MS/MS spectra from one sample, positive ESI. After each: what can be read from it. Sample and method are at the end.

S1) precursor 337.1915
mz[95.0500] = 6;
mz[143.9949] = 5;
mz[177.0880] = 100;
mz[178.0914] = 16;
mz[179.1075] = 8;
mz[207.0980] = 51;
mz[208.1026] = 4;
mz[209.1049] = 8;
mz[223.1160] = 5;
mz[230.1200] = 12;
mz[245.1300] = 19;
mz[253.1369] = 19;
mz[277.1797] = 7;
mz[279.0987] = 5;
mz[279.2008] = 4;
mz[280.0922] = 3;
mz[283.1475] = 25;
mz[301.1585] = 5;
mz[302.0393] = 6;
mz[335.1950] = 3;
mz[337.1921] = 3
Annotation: Best ion formula, uncertain: C21H25N2O2+. Some main peaks are unassigned, so the spectrum may be mixed. Observed at 5.2 min.

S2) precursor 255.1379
mz[89.0586] = 4;
mz[95.0860] = 4;
mz[97.0696] = 4;
mz[111.0796] = 3;
mz[115.0807] = 3;
mz[121.1095] = 5;
mz[137.1340] = 4;
mz[139.1141] = 7;
mz[143.1040] = 5;
mz[157.1446] = 4;
mz[165.0718] = 3;
mz[189.0725] = 5;
mz[190.0808] = 7;
mz[191.0858] = 100 [C15H11+ (C2H8O2 lost)];
mz[192.0903] = 23;
mz[193.0858] = 6;
mz[213.9433] = 3;
mz[219.2119] = 11;
mz[221.2227] = 3;
mz[232.8470] = 3;
mz[237.2241] = 12
Annotation: Ion C17H19O2+, likely [M+H]+ of C17H18O2; structure open. A better scan would help confirm this. (p = 0.74). Observed at 5.7 min.
Ranked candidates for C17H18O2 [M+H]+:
  9,9-bis(methoxymethyl)fluorene, COCC1(COC)c2ccccc2-c2ccccc21 21%
  1,2-dimethoxy-4-[2-(4-methylphenyl)ethenyl]benzene, COc1ccc(C=Cc2ccc(C)cc2)cc1OC 3%
  none of these 76%

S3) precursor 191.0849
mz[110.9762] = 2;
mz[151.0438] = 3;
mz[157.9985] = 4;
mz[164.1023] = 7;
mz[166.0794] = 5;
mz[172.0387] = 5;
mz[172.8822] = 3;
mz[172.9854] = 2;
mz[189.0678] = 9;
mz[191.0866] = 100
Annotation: Composition C15H11+; not identified further. A better scan would help confirm this. Observed at 5.8 min.

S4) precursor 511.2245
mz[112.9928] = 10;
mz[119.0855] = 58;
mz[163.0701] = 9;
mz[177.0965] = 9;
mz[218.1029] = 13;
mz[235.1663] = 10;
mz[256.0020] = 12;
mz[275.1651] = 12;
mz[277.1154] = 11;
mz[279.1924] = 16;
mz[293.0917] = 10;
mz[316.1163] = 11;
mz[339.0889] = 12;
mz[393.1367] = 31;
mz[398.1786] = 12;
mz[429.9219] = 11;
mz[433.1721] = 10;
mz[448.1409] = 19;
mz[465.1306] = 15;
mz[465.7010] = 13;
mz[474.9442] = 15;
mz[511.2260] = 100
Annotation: Best ion formula, uncertain: C29H36O6P+. A better scan would help confirm this. Observed at 5.8 min.

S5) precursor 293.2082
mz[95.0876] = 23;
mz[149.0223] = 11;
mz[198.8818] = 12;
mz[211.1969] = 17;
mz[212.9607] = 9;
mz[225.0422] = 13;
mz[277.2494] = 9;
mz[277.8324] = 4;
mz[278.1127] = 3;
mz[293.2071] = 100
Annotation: Best ion formula, uncertain: C16H30NaO3+. This ion alone may not settle the call. Observed at 5.9 min.

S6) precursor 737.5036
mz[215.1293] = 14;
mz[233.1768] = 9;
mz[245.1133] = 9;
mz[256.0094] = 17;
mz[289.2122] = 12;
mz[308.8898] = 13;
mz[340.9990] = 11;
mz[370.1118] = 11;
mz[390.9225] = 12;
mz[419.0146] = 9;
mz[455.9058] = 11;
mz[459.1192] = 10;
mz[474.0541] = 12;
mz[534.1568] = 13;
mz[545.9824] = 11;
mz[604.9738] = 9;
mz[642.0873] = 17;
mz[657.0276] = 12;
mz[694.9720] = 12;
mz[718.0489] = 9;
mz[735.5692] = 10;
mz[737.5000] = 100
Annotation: Best ion formula, uncertain: C36H74NaO13+. This ion alone may not settle the call. Some main peaks are unassigned, so the spectrum may be mixed. Observed at 5.6 min.

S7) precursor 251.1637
mz[116.9617] = 8;
mz[139.0388] = 12 [C7H7O3+ (C8H16 lost)];
mz[141.9545] = 6;
mz[153.1224] = 6;
mz[166.9922] = 8;
mz[174.9927] = 6;
mz[177.0825] = 3;
mz[184.9714] = 7;
mz[195.1005] = 61 [C11H15O3+ (C4H8 lost)];
mz[195.1322] = 8;
mz[196.1129] = 9;
mz[200.9901] = 6;
mz[206.1432] = 7;
mz[235.1402] = 12;
mz[242.0631] = 6;
mz[251.1649] = 100 [precursor]
Annotation: Composition C15H23O3+; not identified further. A better scan would help confirm this. (p = 0.96). Observed at 5.2 min.
Ranked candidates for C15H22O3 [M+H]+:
  COc1cc(CCCO)cc(CC=C(C)C)c1O 10%
  none of these 90%

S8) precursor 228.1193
mz[95.0851] = 29 [C7H11+ (C2H8NNaO4 lost)];
mz[135.1152] = 31;
mz[137.1290] = 24;
mz[185.1009] = 23;
mz[185.8762] = 3;
mz[199.0648] = 15;
mz[200.9745] = 10;
mz[228.1195] = 100 [precursor]
Annotation: Best ion formula, uncertain: C9H19NNaO4+. This ion alone may not settle the call. (p = 0.60). Observed at 5.6 min.

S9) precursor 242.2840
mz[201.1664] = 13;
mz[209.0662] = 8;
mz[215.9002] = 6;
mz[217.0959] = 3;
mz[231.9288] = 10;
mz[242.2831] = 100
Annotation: Best ion formula, uncertain: C16H36N+. Observed at 5.8 min.

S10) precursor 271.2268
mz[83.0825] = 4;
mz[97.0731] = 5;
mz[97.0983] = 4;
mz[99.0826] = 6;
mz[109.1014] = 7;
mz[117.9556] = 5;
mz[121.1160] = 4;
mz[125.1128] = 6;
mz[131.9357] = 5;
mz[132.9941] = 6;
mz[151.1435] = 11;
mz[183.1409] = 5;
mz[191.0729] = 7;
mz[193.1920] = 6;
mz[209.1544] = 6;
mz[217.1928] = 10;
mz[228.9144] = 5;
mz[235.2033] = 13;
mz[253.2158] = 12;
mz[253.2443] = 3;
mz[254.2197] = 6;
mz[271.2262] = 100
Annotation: Best ion formula, uncertain: C16H31O3+. Observed at 5.9 min.

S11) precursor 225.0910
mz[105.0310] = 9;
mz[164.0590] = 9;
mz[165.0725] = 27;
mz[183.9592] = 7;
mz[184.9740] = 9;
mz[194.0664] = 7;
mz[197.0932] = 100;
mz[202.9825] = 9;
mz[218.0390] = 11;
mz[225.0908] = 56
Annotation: Best ion formula, uncertain: C15H13O2+. Observed at 5.2 min.

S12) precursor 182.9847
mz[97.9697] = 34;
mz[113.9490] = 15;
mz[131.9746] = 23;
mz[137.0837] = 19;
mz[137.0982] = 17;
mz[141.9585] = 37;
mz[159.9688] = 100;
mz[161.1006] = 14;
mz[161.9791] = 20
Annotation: Likely inorganic or metal-containing ion. (p = 0.80). Observed at 5.9 min.

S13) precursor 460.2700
mz[81.0355] = 8;
mz[85.0289] = 7 [C4H5O2+];
mz[97.0140] = 9;
mz[111.0463] = 12;
mz[111.1172] = 11 [C8H15+];
mz[117.0741] = 13;
mz[119.0854] = 94 [C9H11+];
mz[120.0874] = 22;
mz[135.0774] = 50;
mz[177.0904] = 8 [C11H13O2+];
mz[207.1042] = 10 [C15H13N+•];
mz[239.1350] = 9;
mz[253.1378] = 9;
mz[263.1201] = 10;
mz[281.1377] = 26 [C16H17N4O+ (C11H17NO lost)];
mz[397.2067] = 9;
mz[401.1889] = 11;
mz[415.2101] = 100 [C25H27N4O2+ (C2H7N lost)];
mz[416.2161] = 34;
mz[417.2214] = 9;
mz[421.9625] = 8;
mz[460.2696] = 85 [precursor]
Annotation: Ion C27H34N5O2+, likely [M+H]+ of C27H33N5O2; structure open. A better scan would help confirm this. (p = 0.71). Observed at 5.2 min.

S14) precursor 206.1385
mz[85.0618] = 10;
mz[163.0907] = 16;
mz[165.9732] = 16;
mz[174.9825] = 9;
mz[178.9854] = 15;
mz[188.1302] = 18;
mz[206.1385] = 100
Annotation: Best ion formula, uncertain: C9H20NO4+. Observed at 5.3 min.

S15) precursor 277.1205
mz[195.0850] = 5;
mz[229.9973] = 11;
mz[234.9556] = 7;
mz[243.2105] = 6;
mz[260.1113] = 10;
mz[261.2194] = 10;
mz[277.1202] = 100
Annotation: Best ion formula, uncertain: C17H18NaO2+. This ion alone may not settle the call. Observed at 5.7 min.

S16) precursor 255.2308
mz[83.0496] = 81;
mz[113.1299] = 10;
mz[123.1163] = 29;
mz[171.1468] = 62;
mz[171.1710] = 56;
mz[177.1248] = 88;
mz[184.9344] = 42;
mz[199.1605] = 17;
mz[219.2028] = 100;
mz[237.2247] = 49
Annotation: Small ions: 123.1163 C9H15+, 83.0496 C5H7O+. Observed at 5.7 min.

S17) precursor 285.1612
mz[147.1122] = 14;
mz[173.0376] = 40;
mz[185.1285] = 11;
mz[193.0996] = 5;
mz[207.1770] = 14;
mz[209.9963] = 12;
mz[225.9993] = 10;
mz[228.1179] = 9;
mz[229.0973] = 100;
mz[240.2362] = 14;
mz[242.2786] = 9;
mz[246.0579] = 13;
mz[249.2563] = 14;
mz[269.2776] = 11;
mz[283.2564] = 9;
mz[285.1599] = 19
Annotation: Best ion formula, uncertain: C15H26O3P+. A better scan would help confirm this. Observed at 5.9 min.

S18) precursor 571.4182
mz[99.0780] = 7;
mz[119.0863] = 7 [C9H11+];
mz[177.0186] = 6;
mz[177.1104] = 6;
mz[228.1341] = 8;
mz[277.1486] = 6;
mz[278.8961] = 6;
mz[293.2180] = 7;
mz[295.1513] = 6;
mz[295.1806] = 5;
mz[296.2882] = 9;
mz[297.2026] = 100 [C15H30NaO4+];
mz[297.2722] = 6;
mz[298.2083] = 11;
mz[299.2165] = 5;
mz[317.1925] = 13 [C14H30NaO6+];
mz[337.0542] = 8;
mz[362.0858] = 6;
mz[445.3110] = 6 [C22H46NaO7+ (C8H14O lost)];
mz[512.2805] = 6;
mz[540.4797] = 9;
mz[550.9374] = 7
Annotation: Probably MG 12:0, C15H30O4, as [2M+Na]+. This ion alone may not settle the call. (p = 0.75). Observed at 5.8 min.

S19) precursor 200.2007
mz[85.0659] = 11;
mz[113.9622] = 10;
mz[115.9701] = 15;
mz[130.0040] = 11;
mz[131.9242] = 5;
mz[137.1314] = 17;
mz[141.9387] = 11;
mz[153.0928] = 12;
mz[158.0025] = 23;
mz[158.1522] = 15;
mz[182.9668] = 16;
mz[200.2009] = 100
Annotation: Best ion formula, uncertain: C12H26NO+. Observed at 5.6 min.

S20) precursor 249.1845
mz[118.0783] = 18 [C9H10+•];
mz[118.9760] = 7;
mz[133.0677] = 6;
mz[135.1112] = 3;
mz[159.1166] = 5 [C12H15+ (C4H10O2 lost)];
mz[160.1085] = 6;
mz[161.0954] = 100 [C11H13O+ (C5H12O lost)];
mz[162.0889] = 5;
mz[176.1213] = 41;
mz[177.1270] = 5;
mz[192.0782] = 9;
mz[193.1344] = 6;
mz[204.1192] = 5;
mz[208.9109] = 5;
mz[249.1827] = 83 [precursor]
Annotation: Ion C16H25O2+, likely [M+H]+ of C16H24O2; structure open. A better scan would help confirm this. (p = 0.72). Observed at 5.7 min.

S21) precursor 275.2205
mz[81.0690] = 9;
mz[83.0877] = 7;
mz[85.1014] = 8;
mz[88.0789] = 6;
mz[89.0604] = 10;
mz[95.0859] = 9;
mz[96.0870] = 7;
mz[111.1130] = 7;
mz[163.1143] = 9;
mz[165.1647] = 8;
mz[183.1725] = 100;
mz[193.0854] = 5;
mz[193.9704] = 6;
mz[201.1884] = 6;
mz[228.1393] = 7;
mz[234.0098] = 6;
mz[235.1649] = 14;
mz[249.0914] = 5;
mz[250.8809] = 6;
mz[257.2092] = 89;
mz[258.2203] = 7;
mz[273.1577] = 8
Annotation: Composition C15H31O4+; not identified further. A better scan would help confirm this. Observed at 5.8 min.

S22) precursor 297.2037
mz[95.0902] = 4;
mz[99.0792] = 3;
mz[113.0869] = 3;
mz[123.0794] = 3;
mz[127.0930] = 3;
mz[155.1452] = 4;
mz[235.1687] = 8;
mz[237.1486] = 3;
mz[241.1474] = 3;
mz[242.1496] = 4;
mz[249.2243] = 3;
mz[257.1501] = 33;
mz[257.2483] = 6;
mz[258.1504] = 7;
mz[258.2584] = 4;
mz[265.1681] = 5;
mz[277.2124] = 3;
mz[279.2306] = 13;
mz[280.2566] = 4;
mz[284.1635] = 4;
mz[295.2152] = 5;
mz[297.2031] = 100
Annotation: Composition C15H30NaO4+; not identified further. This ion alone may not settle the call. Observed at 5.8 min.

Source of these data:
Species: Homo sapiens
Mass spectrometer: maXis
Sample: method: C18 reverse phase, ESI positive, maXis; extract: methanol-water (4:1); material: saliva; clinical group: healthy, caries free; dentition stage: Primary
Project: Children Saliva
Accession: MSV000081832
